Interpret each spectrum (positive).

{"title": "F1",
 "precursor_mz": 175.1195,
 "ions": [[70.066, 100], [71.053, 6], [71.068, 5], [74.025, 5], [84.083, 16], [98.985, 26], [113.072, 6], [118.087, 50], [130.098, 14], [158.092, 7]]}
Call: [M+H]+ of C6H14N4O2; best candidate, uncertain: Arginine, NC(N)=NCCCC(N)C(=O)O. Class: Carboxylic acids and derivatives. It comes off at 0.2 min.
Ranked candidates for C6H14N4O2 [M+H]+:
- Arginine, NC(N)=NCCCC(N)C(=O)O: 0.56
- none of these: 0.44
Fragment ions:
- 70.066: C4H8N+
- 113.072: C5H9N2O+ loss of CH6N2O
- 118.087: C5H12NO2+ loss of CH3N3
- 130.098: C5H12N3O+ loss of CH3NO

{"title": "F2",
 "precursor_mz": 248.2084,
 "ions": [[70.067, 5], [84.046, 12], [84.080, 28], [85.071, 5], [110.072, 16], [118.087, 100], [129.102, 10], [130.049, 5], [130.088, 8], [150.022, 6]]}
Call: Unknown. It comes off at 0.2 min.

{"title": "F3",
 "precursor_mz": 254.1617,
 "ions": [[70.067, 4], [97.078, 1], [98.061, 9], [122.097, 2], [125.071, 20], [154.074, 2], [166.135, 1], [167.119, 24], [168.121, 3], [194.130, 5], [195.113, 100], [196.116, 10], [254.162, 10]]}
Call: [M+H]+ of C11H19N5O2; a weak lead is Verpacamide A, NC(N)=NCCCC1NC(=O)C2CCCN2C1=O or something close to it. It comes off at 0.4 min.
Ranked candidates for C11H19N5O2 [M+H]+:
- Verpacamide A, NC(N)=NCCCC1NC(=O)C2CCCN2C1=O: 0.68
- none of these: 0.32
Fragment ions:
- 98.061: C5H8NO+
- 125.071: C6H9N2O+
- 167.119: C9H15N2O+ loss of C2H5N3O
- 194.130: C10H16N3O+ loss of CH4N2O
- 195.113: C10H15N2O2+ loss of CH5N3
- 254.162: precursor

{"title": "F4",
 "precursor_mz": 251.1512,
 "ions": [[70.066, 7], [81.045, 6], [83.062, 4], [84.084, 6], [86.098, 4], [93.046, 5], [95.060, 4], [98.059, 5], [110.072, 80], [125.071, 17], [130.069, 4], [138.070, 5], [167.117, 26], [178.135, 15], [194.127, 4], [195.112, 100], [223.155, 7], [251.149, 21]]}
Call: Ion C12H19N4O2+, likely [M+H]+ of C12H18N4O2; structure open. Class: Carboxylic acids and derivatives. It comes off at 0.5 min.
Ranked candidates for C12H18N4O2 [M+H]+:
- Cyclo(histidyl-leucyl), CC(C)CC1NC(=O)C(Cc2cnc[nH]2)NC1=O: 0.37
- none of these: 0.63
Fragment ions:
- 70.066: C4H8N+
- 81.045: C4H5N2+
- 86.098: C5H12N+
- 93.046: C5H5N2+
- 95.060: C5H7N2+
- 110.072: C5H8N3+
- 125.071: C6H9N2O+
- 195.112: C10H15N2O2+ loss of C2H4N2
- 251.149: precursor

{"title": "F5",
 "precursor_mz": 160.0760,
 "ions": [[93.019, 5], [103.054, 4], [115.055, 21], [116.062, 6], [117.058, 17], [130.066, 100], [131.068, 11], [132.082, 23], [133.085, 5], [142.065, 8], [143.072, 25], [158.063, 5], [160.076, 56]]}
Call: [M+H]+ of C10H9NO; best candidate, uncertain: quinolin-4-ylmethanol, OCc1ccnc2ccccc12. Class: Quinolines and derivatives. It comes off at 0.5 min.
Ranked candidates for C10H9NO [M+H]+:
- quinolin-4-ylmethanol, OCc1ccnc2ccccc12: 0.60
- none of these: 0.40
Fragment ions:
- 103.054: C8H7+ loss of C2H3NO
- 115.055: C9H7+ loss of CH3NO
- 117.058: C8H7N+•
- 130.066: C9H8N+ loss of CH2O
- 132.082: C9H10N+ loss of CO
- 142.065: C10H8N+ loss of H2O
- 160.076: precursor

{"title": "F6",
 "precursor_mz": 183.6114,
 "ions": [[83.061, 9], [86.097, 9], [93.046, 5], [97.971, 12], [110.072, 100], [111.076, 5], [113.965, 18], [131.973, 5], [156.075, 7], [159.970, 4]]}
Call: Unknown. It comes off at 0.6 min.

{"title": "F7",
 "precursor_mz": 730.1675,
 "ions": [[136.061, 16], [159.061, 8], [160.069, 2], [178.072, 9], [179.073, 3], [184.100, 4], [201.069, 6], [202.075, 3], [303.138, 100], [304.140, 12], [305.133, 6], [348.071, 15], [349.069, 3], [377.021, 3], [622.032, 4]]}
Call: [M+H]+ of C23H37N7O14P2S, probably 3'-dephospho-acetyl-coenzyme A, CC(=O)SCCNC(=O)CCNC(=O)C(O)C(C)(C)COP(=O)(O)OP(=O)(O)OCC1OC(n2cnc3c(N)ncnc32)C(O)C1O. It comes off at 2.3 min.
Ranked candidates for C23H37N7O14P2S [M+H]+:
- 3'-dephospho-acetyl-coenzyme A, CC(=O)SCCNC(=O)CCNC(=O)C(O)C(C)(C)COP(=O)(O)OP(=O)(O)OCC1OC(n2cnc3c(N)ncnc32)C(O)C1O: 0.71
- none of these: 0.29
Fragment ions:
- 136.061: C4H10NO4+

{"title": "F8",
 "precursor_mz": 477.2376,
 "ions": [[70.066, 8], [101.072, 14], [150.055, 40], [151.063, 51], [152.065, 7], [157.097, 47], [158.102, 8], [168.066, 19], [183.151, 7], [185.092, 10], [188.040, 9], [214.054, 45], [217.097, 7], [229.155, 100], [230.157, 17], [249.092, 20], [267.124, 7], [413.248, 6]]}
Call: Ion C20H37N4O7S+, likely [M+H]+ of C20H36N4O7S; structure open. Class: Polypeptides. It comes off at 2.4 min.
Ranked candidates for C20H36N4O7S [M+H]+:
- CCC(C)C(NC(=O)C1CCCN1C(=O)C(CCS(C)=O)NC(=O)C(N)C(C)O)C(=O)O (in silico): 0.08
- CC(C)CC(NC(=O)C1CCCN1C(=O)C(CCS(C)=O)NC(=O)C(N)C(C)O)C(=O)O (in silico): 0.03
- none of these: 0.89
Fragment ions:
- 70.066: C4H8N+
- 101.072: C4H9N2O+
- 150.055: C8H8NO2+
- 151.063: C6H7N4O+
- 157.097: C7H13N2O2+
- 168.066: C8H10NO3+
- 185.092: C8H13N2O3+
- 214.054: C9H12NO3S+
- 217.097: C12H13N2O2+
- 229.155: C11H21N2O3+
- 267.124: C14H19O5+

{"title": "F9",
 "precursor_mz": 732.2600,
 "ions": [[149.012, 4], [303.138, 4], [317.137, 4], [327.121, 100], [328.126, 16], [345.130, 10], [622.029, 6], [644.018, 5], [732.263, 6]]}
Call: [M+H]+ of C30H37N9O13; best candidate, uncertain: N=c1nc(O)c2c([nH]1)NCC(CNc1ccc(C(=O)NC(CCC(=O)NC(CCC(=O)NC(CCC(=O)O)C(=O)O)C(=O)O)C(=O)O)cc1)N2C=O. It comes off at 2.4 min.
Ranked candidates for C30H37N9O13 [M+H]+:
- N=c1nc(O)c2c([nH]1)NCC(CNc1ccc(C(=O)NC(CCC(=O)NC(CCC(=O)NC(CCC(=O)O)C(=O)O)C(=O)O)C(=O)O)cc1)N2C=O: 0.61
- Nc1nc2c(c(=O)[nH]1)NC(CN(C=O)c1ccc(C(=O)NC(CCC(=O)NC(CCC(=O)NC(CCC(=O)O)C(=O)O)C(=O)O)C(=O)O)cc1)CN2: 0.05
- none of these: 0.34

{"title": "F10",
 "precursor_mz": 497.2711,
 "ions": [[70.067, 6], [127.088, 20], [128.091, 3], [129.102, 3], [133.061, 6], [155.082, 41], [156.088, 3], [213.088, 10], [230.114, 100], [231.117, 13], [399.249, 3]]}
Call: [M+H]+ of C22H36N6O7; a weak lead is CCC(C)C(NC(=O)C1CCCN1C(=O)CN)C(=O)N1CCCC1C(=O)NC(CC(N)=O)C(=O)O or something close to it. Class: Polypeptides. It comes off at 2.4 min.
Ranked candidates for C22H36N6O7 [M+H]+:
- CCC(C)C(NC(=O)C1CCCN1C(=O)CN)C(=O)N1CCCC1C(=O)NC(CC(N)=O)C(=O)O: 0.30
- CC(C)CC(NC(=O)C1CCCN1C(=O)CN)C(=O)N1CCCC1C(=O)NC(CC(N)=O)C(=O)O (in silico): 0.10
- none of these: 0.60
Fragment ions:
- 127.088: C6H11N2O+
- 133.061: C4H9N2O3+
- 155.082: C7H11N2O2+
- 213.088: C9H13N2O4+
- 230.114: C9H16N3O4+

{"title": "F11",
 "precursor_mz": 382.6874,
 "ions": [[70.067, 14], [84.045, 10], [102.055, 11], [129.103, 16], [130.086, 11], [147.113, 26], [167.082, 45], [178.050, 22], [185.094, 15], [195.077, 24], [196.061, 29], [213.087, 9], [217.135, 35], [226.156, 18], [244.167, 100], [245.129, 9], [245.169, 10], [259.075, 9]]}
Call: Low-mass fragments fit 147.113 C6H15N2O2+, 102.055 C4H8NO2+, 84.045 C4H6NO+. It comes off at 2.5 min.

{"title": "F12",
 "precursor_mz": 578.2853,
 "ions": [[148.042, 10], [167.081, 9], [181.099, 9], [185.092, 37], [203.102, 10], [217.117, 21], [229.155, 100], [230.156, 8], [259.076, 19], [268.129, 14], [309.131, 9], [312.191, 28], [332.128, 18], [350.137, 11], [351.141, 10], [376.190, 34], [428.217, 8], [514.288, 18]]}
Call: Ion C24H44N5O9S+, likely [M+H]+ of C24H43N5O9S; structure open. It comes off at 2.5 min.
Fragment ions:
- 185.092: C8H13N2O3+
- 229.155: C11H21N2O3+
- 268.129: C12H18N3O4+
- 332.128: C13H22N3O5S+
- 350.137: C8H24N5O8S+
- 351.141: C13H23N2O9+
- 514.288: C23H40N5O8+ loss of CH4OS

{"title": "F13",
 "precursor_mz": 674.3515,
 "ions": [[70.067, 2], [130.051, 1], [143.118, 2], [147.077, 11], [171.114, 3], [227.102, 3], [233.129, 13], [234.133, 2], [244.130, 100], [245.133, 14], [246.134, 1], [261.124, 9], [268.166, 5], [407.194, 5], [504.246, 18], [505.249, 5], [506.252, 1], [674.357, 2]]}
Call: [M+H]+ of C32H47N7O9; a weak lead is CC(N)C(=O)NC(C(=O)N1CCCC1C(=O)NC(Cc1ccc(O)cc1)C(=O)N1CCCC1C(=O)NC(CCC(N)=O)C(=O)O)C(C)C or something close to it. It comes off at 2.6 min.
Ranked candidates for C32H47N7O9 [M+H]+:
- CC(N)C(=O)NC(C(=O)N1CCCC1C(=O)NC(Cc1ccc(O)cc1)C(=O)N1CCCC1C(=O)NC(CCC(N)=O)C(=O)O)C(C)C: 0.51
- none of these: 0.49
Fragment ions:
- 147.077: C5H11N2O3+
- 233.129: C13H17N2O2+
- 244.130: C10H18N3O4+
- 261.124: C14H17N2O3+
- 268.166: C13H22N3O3+
- 407.194: C19H27N4O6+
- 504.246: C24H34N5O7+
- 674.357: precursor

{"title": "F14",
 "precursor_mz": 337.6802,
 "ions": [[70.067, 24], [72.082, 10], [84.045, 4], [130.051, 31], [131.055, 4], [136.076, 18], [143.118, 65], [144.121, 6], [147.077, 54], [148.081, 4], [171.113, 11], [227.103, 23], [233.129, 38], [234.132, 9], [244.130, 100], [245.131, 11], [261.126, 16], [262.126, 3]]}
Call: Low-mass fragments fit 130.051 C5H8NO3+. It comes off at 2.6 min.

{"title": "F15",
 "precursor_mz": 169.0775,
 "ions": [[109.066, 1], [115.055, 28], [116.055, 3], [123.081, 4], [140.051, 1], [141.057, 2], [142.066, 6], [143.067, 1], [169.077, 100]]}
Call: Ion C11H9N2+, likely [M+H]+ of C11H8N2; structure open. Class: Indoles and derivatives. It comes off at 2.6 min.
Ranked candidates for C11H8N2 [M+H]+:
- Norharman, c1ccc2c(c1)[nH]c1cnccc12: 0.06
- Carboline, c1ccc2c(c1)[nH]c1ncccc12: 0.05
- none of these: 0.89
Fragment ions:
- 115.055: C9H7+ loss of C2H2N2
- 140.051: C10H6N+ loss of CH3N
- 142.066: C10H8N+ loss of HCN
- 169.077: precursor

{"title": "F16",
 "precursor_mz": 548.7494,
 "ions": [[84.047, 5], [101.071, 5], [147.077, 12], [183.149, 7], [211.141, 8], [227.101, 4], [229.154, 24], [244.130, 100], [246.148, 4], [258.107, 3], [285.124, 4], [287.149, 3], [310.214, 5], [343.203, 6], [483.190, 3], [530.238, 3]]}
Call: Low-mass fragments fit 147.077 C5H11N2O3+, 101.071 C4H9N2O+. It comes off at 2.7 min.

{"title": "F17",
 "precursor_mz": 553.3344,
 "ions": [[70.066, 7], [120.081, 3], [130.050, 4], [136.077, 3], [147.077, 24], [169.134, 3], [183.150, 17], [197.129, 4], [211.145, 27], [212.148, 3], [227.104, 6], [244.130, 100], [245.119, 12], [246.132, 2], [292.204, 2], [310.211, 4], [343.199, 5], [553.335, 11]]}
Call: [M+H]+ of C26H44N6O7; a weak lead is CC(C)CC(N)C(=O)N1CCCC1C(=O)NC(C(=O)N1CCCC1C(=O)NC(CCC(N)=O)C(=O)O)C(C)C or something close to it. It comes off at 2.7 min.
Ranked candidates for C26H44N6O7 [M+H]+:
- CC(C)CC(N)C(=O)N1CCCC1C(=O)NC(C(=O)N1CCCC1C(=O)NC(CCC(N)=O)C(=O)O)C(C)C: 0.53
- CCC(C)C(N)C(=O)N1CCCC1C(=O)NC(C(=O)N1CCCC1C(=O)NC(CCC(N)=O)C(=O)O)C(C)C (in silico): 0.07
- none of these: 0.40
Fragment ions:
- 147.077: C5H11N2O3+
- 183.150: C10H19N2O+
- 211.145: C11H19N2O2+
- 244.130: C10H18N3O4+
- 343.199: C15H27N4O5+
- 553.335: precursor

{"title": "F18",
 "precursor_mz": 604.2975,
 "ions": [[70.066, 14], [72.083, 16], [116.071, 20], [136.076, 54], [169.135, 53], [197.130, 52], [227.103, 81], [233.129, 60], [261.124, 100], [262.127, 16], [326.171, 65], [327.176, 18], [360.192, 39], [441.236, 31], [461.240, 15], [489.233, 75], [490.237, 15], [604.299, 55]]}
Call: Likely beta-casochemotide-1, CC(C)C(NC(=O)C1CCCN1C(=O)C(N)Cc1ccc(O)cc1)C(=O)NC(CCC(=O)O)C(=O)N1CCCC1C(=O)O or a close isomer (C29H41N5O9, [M+H]+). Class: Polypeptides. It comes off at 2.7 min.
Ranked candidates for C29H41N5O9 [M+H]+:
- beta-casochemotide-1, CC(C)C(NC(=O)C1CCCN1C(=O)C(N)Cc1ccc(O)cc1)C(=O)NC(CCC(=O)O)C(=O)N1CCCC1C(=O)O: 0.73
- none of these: 0.27
Fragment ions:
- 70.066: C4H8N+
- 116.071: C5H10NO2+
- 136.076: C8H10NO+
- 169.135: C9H17N2O+
- 227.103: C10H15N2O4+
- 233.129: C13H17N2O2+
- 261.124: C14H17N2O3+
- 326.171: C15H24N3O5+
- 360.192: C19H26N3O4+
- 441.236: C20H33N4O7+
- 461.240: C23H33N4O6+
- 604.299: precursor

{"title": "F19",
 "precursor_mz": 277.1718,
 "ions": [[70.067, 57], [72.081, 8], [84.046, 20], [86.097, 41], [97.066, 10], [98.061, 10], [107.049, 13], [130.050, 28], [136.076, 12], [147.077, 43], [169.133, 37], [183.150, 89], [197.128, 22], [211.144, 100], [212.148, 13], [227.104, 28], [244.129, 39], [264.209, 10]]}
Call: Low-mass fragments fit 86.097 C5H12N+, 72.081 C4H10N+. Possible markers: 86.097 (leucine or isoleucine immonium). It comes off at 2.7 min.

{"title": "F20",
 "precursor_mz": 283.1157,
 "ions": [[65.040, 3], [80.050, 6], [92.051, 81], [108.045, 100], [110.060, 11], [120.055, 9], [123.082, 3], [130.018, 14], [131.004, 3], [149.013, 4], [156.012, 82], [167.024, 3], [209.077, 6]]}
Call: Low-mass fragments fit 120.055 C6H6N3+, 110.060 C6H8NO+, 108.045 C6H6NO+, 92.051 C6H6N+, 80.050 C5H6N+. It comes off at 2.9 min.

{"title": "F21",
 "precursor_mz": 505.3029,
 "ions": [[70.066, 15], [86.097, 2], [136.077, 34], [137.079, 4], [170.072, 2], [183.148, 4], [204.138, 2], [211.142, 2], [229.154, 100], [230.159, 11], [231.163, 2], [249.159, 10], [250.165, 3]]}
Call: [M+H]+ of C26H40N4O6; a weak lead is CCC(C)C(NC(=O)C1CCCN1C(=O)C(NC(=O)C(N)Cc1ccc(O)cc1)C(C)CC)C(=O)O or something close to it. It comes off at 3.1 min.
Fragment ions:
- 136.077: C8H10NO+
- 229.154: C11H21N2O3+

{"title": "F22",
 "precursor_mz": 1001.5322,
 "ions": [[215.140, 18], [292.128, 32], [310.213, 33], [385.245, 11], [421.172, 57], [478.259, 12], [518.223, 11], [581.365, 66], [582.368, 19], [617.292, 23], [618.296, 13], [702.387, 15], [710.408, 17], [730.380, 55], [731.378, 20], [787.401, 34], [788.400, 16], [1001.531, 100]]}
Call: Ion C47H73N10O14+, likely [M+H]+ of C47H72N10O14; structure open. Class: Carboxylic acids and derivatives. It comes off at 3.1 min.
Ranked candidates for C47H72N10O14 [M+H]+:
- CC(C)CC(NC(=O)C(NC(=O)C1CCCN1C(=O)C(CCC(=O)O)NC(=O)C(CCC(N)=O)NC(=O)C(N)Cc1ccc(O)cc1)C(C)C)C(=O)NCC(=O)N1CCCC1C(=O)NC(C(=O)O)C(C)C: 0.43
- none of these: 0.57
Fragment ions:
- 215.140: C10H19N2O3+
- 292.128: C10H14N9O2+
- 310.213: C16H28N3O3+
- 1001.531: precursor

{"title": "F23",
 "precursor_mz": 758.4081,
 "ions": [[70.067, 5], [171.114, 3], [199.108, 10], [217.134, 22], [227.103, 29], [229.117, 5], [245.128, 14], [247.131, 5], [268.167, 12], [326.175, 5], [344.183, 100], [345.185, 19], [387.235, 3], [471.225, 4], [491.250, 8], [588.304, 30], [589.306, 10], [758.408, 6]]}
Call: Ion C37H56N7O10+, likely [M+H]+ of C37H55N7O10; structure open. Class: Carboxylic acids and derivatives. It comes off at 3.2 min.
Ranked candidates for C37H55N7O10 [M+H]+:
- CC(NC(=O)C(N)C(C)C)C(=O)N1CCCC1C(=O)NC(Cc1ccccc1)C(=O)N1CCCC1C(=O)NC(CCC(=O)O)C(=O)NC(C(=O)O)C(C)C (in silico): 0.22
- none of these: 0.78
Fragment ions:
- 199.108: C9H15N2O3+
- 217.134: C13H17N2O+
- 227.103: C10H15N2O4+
- 245.128: C14H17N2O2+
- 268.167: C13H22N3O3+
- 758.408: precursor

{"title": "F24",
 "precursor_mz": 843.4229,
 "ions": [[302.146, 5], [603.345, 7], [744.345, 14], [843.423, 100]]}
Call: Ion C38H60N8NaO12+, likely [M+Na]+ of C38H60N8O12; structure open. Another ion of the same compound would help confirm this. It comes off at 3.2 min.

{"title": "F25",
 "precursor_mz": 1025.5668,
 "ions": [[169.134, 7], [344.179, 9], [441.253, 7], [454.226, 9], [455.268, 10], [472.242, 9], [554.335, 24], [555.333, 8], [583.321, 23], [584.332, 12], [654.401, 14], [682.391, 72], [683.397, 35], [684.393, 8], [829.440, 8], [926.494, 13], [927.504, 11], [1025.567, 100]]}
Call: Ion formula probably C50H77N10O13+. It comes off at 3.3 min.
Fragment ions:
- 169.134: C9H17N2O+
- 927.504: C49H67N8O10+ loss of CH10N2O3
- 1025.567: precursor

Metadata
Organism: Escherichia coli
Mass spectrometer: impact HD
Sample: extract: methanol-water (4:1); genotype: carries pCap05 vector with Akkermansia BGC; strain: BL21
Title: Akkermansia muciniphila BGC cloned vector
